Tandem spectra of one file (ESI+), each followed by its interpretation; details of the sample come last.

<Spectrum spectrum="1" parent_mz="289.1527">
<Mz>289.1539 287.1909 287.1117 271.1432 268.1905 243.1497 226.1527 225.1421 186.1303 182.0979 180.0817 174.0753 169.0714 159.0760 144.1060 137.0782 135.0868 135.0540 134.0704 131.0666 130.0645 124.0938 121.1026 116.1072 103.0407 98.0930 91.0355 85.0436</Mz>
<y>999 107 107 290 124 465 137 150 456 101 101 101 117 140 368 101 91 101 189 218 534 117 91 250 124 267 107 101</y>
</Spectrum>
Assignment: Low-mass fragments fit 130.0645 C9H8N+, 116.1072 C6H14NO+. It comes off at 3.3 min.

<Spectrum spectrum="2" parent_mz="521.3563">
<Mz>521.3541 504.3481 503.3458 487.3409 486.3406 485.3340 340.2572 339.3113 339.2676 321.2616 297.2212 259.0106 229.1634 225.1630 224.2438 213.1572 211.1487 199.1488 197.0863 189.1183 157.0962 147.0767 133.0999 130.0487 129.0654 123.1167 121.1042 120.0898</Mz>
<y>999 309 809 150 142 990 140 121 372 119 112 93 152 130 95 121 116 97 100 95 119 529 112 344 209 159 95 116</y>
<assignment>"C29H49N2O6+ precursor" "" "C29H47N2O5+ (H2O lost)" "" "C29H46N2O4+•" "C29H45N2O4+ (2 H2O lost)" "" "" "C24H35O+" "C17H37O5+" "C21H29O+" "" "" "C17H21+" "" "" "" "" "" "" "C7H13N2O2+" "C5H11N2O3+" "C10H13+" "C5H8NO3+" "C5H9N2O2+" "C9H15+" "" ""</assignment>
</Spectrum>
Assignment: Tentatively Gln-DCA, CC(CCC(=O)NC(CCC(N)=O)C(=O)O)C1CCC2C3CCC4CC(O)CCC4(C)C3CC(O)C12C or a related isomer (C29H48N2O6, [M+H]+). Likely class: Steroids and steroid derivatives. It comes off at 4.7 min.
Candidates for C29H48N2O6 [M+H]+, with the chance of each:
  Gln-DCA, CC(CCC(=O)NC(CCC(N)=O)C(=O)O)C1CCC2C3CCC4CC(O)CCC4(C)C3CC(O)C12C: 16%
  other: 84%

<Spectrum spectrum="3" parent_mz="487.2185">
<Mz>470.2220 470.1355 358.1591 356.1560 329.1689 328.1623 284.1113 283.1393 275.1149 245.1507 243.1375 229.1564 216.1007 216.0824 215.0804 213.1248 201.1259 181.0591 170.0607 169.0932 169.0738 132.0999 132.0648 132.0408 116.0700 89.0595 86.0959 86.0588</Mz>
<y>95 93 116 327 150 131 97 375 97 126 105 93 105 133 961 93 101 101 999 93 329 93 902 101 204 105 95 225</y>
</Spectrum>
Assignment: Low-mass fragments fit 132.0648 C5H10NO3+, 116.0700 C5H10NO2+, 89.0595 C4H9O2+, 86.0959 C5H12N+, 86.0588 C4H8NO+. It comes off at 3.1 min.

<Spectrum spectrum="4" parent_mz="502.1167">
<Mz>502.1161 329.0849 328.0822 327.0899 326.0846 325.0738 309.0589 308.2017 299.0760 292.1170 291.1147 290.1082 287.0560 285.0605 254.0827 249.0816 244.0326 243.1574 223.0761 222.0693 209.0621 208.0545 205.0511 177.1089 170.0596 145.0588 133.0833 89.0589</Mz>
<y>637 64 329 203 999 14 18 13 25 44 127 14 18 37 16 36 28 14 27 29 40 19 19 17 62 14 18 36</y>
<assignment>"C24H22ClFN3O6+ precursor" "" "C17H15ClN3O2+" "" "C18H14ClFN3+" "" "" "" "" "" "" "" "" "" "" "" "" "" "" "" "" "" "" "" "" "" "" ""</assignment>
</Spectrum>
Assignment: [M+H]+ of C24H21ClFN3O6; best candidate, uncertain: Cc1n2c(c[n+]1C1OC(C(=O)[O-])C(O)C(O)C1O)CN=C(c1ccccc1F)c1cc(Cl)ccc1-2. Likely class: Benzodiazepines. It comes off at 3.5 min.
Candidates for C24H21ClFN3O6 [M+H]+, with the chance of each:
  Cc1n2c(c[n+]1C1OC(C(=O)[O-])C(O)C(O)C1O)CN=C(c1ccccc1F)c1cc(Cl)ccc1-2: 66%
  other: 34%

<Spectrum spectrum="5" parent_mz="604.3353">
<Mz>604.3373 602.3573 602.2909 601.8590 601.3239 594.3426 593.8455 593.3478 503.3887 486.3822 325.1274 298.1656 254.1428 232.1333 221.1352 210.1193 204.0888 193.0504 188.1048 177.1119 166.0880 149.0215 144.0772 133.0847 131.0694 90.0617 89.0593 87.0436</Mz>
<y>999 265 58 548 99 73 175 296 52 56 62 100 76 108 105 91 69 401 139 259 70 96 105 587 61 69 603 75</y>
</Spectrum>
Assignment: Low-mass fragments fit 89.0593 C4H9O2+, 87.0436 C4H7O2+. It comes off at 3.8 min.

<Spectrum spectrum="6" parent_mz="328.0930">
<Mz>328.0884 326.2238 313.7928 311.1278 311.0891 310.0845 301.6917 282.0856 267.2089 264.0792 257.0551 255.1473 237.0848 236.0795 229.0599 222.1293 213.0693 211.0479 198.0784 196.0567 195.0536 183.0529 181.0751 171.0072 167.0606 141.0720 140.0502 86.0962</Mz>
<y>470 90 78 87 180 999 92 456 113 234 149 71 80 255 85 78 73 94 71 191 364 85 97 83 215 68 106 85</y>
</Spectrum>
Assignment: Ion C16H14N3O5+, likely [M+H]+ of C16H13N3O5; structure open. It comes off at 4.1 min.

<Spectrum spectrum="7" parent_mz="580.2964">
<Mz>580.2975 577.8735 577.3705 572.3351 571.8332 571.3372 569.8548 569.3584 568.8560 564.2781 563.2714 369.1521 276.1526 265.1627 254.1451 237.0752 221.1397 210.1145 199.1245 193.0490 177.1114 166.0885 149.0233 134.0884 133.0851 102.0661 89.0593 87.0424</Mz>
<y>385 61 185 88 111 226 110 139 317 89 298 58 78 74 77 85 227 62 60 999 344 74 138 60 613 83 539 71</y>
<assignment>"C26H46NO13+ precursor" "" "" "" "" "" "" "" "" "" "" "" "" "C12H25O6+" "" "C12H13O5+" "C13H19NO2+•" "" "" "C10H9O4+" "C8H17O4+" "" "C8H5O3+" "" "C6H13O3+" "" "C4H9O2+" ""</assignment>
</Spectrum>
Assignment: Ion formula probably C26H46NO13+. It comes off at 3.8 min.

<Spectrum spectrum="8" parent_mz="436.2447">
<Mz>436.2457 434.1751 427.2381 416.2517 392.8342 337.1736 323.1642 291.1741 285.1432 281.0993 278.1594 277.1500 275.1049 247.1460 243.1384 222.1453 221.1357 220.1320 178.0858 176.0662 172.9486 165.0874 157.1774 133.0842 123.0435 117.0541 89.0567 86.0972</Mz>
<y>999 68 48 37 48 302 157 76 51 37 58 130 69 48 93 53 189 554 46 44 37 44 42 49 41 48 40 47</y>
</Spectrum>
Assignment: Low-mass fragments fit 123.0435 C7H7O2+, 117.0541 C5H9O3+. It comes off at 3.7 min.

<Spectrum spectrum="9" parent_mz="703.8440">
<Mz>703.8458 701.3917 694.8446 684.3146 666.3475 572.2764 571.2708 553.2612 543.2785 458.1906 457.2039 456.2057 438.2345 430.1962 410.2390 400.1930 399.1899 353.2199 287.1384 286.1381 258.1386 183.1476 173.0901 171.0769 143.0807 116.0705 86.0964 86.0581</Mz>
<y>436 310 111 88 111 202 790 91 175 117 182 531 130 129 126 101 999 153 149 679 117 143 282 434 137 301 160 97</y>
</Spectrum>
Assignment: Low-mass fragments fit 143.0807 C6H11N2O2+, 116.0705 C5H10NO2+, 86.0964 C5H12N+. It comes off at 3.2 min.

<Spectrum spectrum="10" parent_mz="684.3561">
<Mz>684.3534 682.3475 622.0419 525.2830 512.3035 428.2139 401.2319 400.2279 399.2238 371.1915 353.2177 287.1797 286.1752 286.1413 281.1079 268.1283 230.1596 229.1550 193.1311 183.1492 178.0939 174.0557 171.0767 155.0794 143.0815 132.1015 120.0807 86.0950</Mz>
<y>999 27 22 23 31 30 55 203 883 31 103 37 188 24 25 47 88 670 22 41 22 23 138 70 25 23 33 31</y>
<assignment>"C30H50N7O11+ precursor" "" "" "" "" "" "" "" "" "" "" "" "" "" "" "" "" "C14H19N3+•" "" "C10H19N2O+" "" "" "" "" "" "" "" ""</assignment>
</Spectrum>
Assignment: Ion C30H50N7O11+, likely [M+H]+ of C30H49N7O11; structure open. It comes off at 3.1 min.

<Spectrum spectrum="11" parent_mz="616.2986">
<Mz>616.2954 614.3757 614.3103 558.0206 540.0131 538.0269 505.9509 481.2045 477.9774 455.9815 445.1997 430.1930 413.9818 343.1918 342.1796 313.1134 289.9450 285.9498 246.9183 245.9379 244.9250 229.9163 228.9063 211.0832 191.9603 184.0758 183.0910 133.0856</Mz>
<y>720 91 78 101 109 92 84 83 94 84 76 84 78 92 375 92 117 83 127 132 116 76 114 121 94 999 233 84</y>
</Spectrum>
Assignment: Low-mass fragments fit 133.0856 C6H13O3+. It comes off at 4.2 min.

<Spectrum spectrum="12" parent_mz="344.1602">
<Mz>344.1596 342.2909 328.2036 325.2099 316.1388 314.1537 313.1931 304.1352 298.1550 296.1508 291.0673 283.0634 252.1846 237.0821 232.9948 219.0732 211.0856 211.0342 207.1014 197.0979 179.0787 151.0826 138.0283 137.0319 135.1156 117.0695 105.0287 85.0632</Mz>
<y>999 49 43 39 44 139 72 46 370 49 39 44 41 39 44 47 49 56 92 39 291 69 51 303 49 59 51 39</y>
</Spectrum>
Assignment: Ion formula probably C18H22N3O4+. It comes off at 4.4 min.

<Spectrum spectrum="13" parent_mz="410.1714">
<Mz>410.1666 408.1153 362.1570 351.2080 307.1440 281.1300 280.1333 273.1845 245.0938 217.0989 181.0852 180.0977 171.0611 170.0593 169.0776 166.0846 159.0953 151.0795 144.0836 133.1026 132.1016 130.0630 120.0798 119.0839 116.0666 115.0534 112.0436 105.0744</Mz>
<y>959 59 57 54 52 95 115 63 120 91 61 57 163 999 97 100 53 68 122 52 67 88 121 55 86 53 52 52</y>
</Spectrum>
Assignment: Low-mass fragments fit 132.1016 C6H14NO2+, 120.0798 C8H10N+, 115.0534 C9H7+. It comes off at 3.7 min.

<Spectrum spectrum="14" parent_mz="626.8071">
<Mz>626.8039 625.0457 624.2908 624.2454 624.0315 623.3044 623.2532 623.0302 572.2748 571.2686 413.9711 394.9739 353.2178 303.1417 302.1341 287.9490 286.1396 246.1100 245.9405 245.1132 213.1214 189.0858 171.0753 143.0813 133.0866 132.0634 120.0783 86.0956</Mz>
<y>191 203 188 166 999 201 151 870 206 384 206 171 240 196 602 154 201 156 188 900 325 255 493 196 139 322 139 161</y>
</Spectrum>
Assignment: Low-mass fragments fit 171.0753 C7H11N2O3+, 86.0956 C5H12N+. It comes off at 3.2 min.

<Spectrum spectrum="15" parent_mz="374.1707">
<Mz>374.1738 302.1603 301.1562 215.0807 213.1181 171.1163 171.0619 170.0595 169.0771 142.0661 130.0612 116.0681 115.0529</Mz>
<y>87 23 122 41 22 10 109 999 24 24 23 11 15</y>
<assignment>"" "" "" "C12H11N2O2+" "" "" "" "C11H8NO+" "" "" "" "" ""</assignment>
</Spectrum>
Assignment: Ion C19H24N3O5+, likely [M+H]+ of C19H23N3O5; structure open. It comes off at 3.4 min.

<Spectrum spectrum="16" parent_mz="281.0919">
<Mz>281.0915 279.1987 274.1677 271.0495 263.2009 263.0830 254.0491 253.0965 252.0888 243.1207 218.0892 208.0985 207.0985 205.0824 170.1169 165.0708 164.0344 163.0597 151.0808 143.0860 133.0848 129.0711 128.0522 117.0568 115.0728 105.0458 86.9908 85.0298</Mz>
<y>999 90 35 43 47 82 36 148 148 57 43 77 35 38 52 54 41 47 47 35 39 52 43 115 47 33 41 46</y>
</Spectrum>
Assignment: Ion formula probably C16H13N2O3+. It comes off at 4.3 min.

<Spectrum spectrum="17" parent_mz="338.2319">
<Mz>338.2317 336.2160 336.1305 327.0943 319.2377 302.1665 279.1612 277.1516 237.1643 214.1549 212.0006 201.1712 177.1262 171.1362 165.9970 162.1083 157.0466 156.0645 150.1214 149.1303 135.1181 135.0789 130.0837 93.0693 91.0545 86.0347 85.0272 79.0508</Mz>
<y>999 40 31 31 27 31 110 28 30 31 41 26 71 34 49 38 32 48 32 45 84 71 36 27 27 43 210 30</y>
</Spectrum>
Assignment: Ion formula probably C19H32NO4+. It comes off at 4.4 min.

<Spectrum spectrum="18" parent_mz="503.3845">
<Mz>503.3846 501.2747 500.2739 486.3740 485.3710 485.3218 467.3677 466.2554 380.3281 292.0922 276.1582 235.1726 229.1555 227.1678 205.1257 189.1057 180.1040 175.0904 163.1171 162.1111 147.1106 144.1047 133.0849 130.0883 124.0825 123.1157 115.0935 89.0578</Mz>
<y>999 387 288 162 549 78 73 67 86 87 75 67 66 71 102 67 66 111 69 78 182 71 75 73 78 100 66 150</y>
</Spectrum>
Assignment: Ion formula probably C30H51N2O4+. It comes off at 4.1 min.

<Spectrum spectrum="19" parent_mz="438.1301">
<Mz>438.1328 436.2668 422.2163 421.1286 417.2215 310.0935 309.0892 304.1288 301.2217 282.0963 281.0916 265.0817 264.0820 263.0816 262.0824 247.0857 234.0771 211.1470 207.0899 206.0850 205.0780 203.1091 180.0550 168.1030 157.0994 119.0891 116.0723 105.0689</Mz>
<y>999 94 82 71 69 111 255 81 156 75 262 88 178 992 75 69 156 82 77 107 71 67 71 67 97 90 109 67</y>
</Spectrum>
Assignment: Low-mass fragments fit 105.0689 C8H9+. Tentative formulas, best first: C19H21FN3O8+ 0.20. It comes off at 4.0 min.

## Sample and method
Species: Homo sapiens
MS platform: maXis impact HD
Method: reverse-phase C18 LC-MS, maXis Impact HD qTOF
Material: stool (fecal swab)
Extract: 90% ethanol-water
Data set: American Gut Phase 1 - Metabolomics
